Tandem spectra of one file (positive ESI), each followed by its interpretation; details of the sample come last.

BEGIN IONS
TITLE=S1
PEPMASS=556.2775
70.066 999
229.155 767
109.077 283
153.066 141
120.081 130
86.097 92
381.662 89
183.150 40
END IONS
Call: By mass alone: 153.066 C7H9N2O2+, 120.081 C8H10N+, 109.077 C6H9N2+. It comes off at 725 s.

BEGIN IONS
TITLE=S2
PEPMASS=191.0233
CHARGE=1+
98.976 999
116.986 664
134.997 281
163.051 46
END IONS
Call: Likely calcium adduct ion: CaC5H11O5+. (p = 0.88). It comes off at 727 s.

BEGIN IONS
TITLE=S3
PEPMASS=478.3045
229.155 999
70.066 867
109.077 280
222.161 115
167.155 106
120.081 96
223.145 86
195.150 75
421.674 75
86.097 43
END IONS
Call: By mass alone: 167.155 C10H19N2+, 120.081 C8H10N+, 109.077 C6H9N2+. It comes off at 729 s.

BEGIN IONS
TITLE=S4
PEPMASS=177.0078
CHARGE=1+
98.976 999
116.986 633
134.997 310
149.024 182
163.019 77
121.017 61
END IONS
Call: Likely calcium adduct ion: CaC4H9O5+. (p = 0.90). It comes off at 730 s.

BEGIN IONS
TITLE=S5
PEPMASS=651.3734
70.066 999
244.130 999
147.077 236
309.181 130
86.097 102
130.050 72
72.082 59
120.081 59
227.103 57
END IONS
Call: Ion formula probably C31H51N6O9+. (p = 0.77). It comes off at 730 s.

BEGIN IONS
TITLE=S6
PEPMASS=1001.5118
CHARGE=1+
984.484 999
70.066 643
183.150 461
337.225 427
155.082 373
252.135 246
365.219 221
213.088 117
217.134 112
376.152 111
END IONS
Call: [M+H]+ of C50H68N10O12; a weak lead is CCC(C)C(NC(=O)C1CCCN1C(=O)CNC(=O)C1CCCN1C(=O)C(Cc1ccccc1)NC(=O)C1CCCN1C(=O)C(N)Cc1ccc(O)cc1)C(=O)N1CCCC1C(=O)NC(CC(N)=O)C(=O)O or something close to it. This scan alone may not settle the call. (p = 0.51). It comes off at 733 s.
Candidates for C50H68N10O12 [M+H]+, with the chance of each: 37% CCC(C)C(NC(=O)C1CCCN1C(=O)CNC(=O)C1CCCN1C(=O)C(Cc1ccccc1)NC(=O)C1CCCN1C(=O)C(N)Cc1ccc(O)cc1)C(=O)N1CCCC1C(=O)NC(CC(N)=O)C(=O)O | 63% none of these

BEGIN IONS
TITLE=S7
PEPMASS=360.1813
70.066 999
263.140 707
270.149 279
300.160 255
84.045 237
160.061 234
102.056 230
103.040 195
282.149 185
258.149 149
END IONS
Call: Ion formula probably C20H26NO5+. (p = 0.81). It comes off at 734 s.

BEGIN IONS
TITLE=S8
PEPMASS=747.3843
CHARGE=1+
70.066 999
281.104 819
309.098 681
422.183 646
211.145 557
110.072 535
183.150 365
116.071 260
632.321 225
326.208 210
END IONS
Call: By mass alone: 116.071 C5H10NO2+, 110.072 C5H8N3+. Often a marker: 110.072 (histidine immonium); isomers are possible. It comes off at 735 s.

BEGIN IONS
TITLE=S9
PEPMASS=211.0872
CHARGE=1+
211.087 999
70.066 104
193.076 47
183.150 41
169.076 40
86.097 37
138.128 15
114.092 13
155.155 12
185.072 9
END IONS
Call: Likely formula C13H10N2O ([M+H]+, ion C13H11N2O+). It comes off at 735 s.

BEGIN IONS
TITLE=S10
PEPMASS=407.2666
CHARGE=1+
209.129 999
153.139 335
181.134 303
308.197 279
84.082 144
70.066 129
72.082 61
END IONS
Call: Likely formula C21H34N4O4 ([M+H]+, ion C21H35N4O4+). (p = 0.90). It comes off at 735 s.

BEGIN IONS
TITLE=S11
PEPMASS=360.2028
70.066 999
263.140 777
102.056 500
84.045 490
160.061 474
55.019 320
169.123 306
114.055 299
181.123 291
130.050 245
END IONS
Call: Likely formula C17H29NO7 ([M+H]+, ion C17H30NO7+). (p = 0.78). It comes off at 736 s.

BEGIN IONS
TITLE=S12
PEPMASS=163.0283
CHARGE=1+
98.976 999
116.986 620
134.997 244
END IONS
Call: Likely inorganic or metal-containing ion. (p = 0.80). It comes off at 737 s.

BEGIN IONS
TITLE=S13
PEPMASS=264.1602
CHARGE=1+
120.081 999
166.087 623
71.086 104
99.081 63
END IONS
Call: [M+H]+ of C15H21NO3; a weak lead is 2-(4-methylpentanoylamino)-3-phenylpropanoic acid, CC(C)CCC(=O)NC(Cc1ccccc1)C(=O)O or something close to it. (p = 0.51). It comes off at 737 s.
Candidates for C15H21NO3 [M+H]+, with the chance of each: 10% Phe-C6:0, CCCCCC(=O)NC(Cc1ccccc1)C(=O)O | 7% 2-(4-methylpentanoylamino)-3-phenylpropanoic acid, CC(C)CCC(=O)NC(Cc1ccccc1)C(=O)O | 83% none of these

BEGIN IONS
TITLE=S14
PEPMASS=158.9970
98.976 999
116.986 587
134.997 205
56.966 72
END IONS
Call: Likely inorganic or metal-containing ion. (p = 0.80). It comes off at 738 s.

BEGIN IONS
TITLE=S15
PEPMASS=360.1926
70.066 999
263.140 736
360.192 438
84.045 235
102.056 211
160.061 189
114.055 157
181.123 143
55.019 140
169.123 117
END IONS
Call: [M+H]+ of C19H25N3O4; a weak lead is Pro-Pro-Phe, O=C(O)C(Cc1ccccc1)NC(=O)C1CCCN1C(=O)C1CCCN1 or something close to it. This scan alone may not settle the call. (p = 0.68). It comes off at 738 s.
Candidates for C19H25N3O4 [M+H]+, with the chance of each: 68% Pro-Pro-Phe, O=C(O)C(Cc1ccccc1)NC(=O)C1CCCN1C(=O)C1CCCN1 | 32% none of these

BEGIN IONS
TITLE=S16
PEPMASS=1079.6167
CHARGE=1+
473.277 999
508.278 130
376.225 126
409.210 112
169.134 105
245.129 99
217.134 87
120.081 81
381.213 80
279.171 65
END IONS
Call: By mass alone: 169.134 C9H17N2O+, 120.081 C8H10N+. It comes off at 739 s.

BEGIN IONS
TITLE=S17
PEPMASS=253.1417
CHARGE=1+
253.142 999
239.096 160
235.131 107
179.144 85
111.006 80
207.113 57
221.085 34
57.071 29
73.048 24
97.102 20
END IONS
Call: Ion formula probably C12H22NaO4+. This ion alone may not settle the call. It comes off at 739 s.

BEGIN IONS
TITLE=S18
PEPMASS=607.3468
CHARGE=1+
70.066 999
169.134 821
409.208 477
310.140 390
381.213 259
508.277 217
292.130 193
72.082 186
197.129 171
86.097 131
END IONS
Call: Ion formula probably C29H47N6O8+. (p = 0.68). It comes off at 741 s.

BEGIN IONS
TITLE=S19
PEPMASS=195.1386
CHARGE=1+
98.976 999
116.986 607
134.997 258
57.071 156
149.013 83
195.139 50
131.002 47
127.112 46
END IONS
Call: Ion formula probably C12H19O2+. Some main peaks are unassigned, so the spectrum may be mixed. It comes off at 741 s.

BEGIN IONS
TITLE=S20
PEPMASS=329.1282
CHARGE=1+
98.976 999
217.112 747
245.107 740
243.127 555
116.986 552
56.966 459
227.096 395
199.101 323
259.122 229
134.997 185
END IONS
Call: Likely calcium adduct ion: CaC14H25O6+. (p = 0.80). It comes off at 745 s.

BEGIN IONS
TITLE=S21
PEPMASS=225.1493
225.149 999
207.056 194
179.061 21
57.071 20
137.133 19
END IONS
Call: Ion formula probably C13H21O3+. This ion alone may not settle the call. It comes off at 745 s.

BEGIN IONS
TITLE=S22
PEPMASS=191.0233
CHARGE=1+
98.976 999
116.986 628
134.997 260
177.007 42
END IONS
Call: Likely calcium adduct ion: CaC5H11O5+. (p = 0.88). It comes off at 748 s.

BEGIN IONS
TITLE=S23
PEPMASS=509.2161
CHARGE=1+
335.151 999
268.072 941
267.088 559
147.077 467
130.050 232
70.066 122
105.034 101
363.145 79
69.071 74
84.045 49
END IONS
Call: Ion formula probably C25H29N6O6+. (p = 0.66). It comes off at 748 s.
Candidates for C25H28N6O6 [M+H]+, with the chance of each: 20% CCC(C)C(NC(=O)c1cccc2nc3c(C(N)=O)cccc3nc12)C(=O)NC(CCC(N)=O)C(=O)O (in silico) | 80% none of these

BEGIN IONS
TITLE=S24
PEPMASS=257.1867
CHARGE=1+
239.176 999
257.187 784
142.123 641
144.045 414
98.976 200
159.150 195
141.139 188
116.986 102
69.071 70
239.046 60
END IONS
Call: Likely formula C13H24N2O3 ([M+H]+, ion C13H25N2O3+). (p = 0.70). It comes off at 748 s.

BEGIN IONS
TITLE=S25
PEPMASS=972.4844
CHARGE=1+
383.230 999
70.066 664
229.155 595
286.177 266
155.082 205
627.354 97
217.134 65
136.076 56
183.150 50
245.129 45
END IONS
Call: By mass alone: 155.082 C7H11N2O2+, 136.076 C8H10NO+. It comes off at 749 s.

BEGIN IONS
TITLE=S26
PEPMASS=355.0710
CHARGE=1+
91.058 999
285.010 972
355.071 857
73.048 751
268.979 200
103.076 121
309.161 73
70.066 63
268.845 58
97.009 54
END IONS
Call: Likely siloxane background ion. (p = 0.95). It comes off at 750 s.

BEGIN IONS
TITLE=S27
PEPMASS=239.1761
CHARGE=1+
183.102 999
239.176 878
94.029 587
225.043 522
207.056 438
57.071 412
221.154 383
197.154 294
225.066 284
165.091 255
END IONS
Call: Ion formula probably C13H23N2O2+. This ion alone may not settle the call. It comes off at 750 s.

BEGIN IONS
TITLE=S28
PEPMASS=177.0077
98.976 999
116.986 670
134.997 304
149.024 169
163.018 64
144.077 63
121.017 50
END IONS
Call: Likely calcium adduct ion: CaC4H9O5+. (p = 0.91). It comes off at 751 s.

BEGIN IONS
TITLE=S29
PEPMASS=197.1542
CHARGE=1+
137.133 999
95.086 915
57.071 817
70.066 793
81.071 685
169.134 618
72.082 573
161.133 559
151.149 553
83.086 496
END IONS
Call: Neutral losses: 2 H2O to 161.133, CH2O2 to 151.149, C2H4O2 to 137.133. By mass alone: 169.134 C9H17N2O+, 137.133 C10H17+, 95.086 C7H11+. It comes off at 751 s.

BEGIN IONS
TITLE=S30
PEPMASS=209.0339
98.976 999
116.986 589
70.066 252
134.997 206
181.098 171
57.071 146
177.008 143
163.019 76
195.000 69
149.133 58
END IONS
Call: Likely calcium adduct ion: CaC5H13O6+. (p = 0.86). It comes off at 752 s.

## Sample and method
Source: Pseudomonas donghuensis
Acquired on: Q Exactive
Preparation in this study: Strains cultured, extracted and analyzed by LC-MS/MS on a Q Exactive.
Strain: HYS
Data set: Tiny Earth JGI strains Batch 1
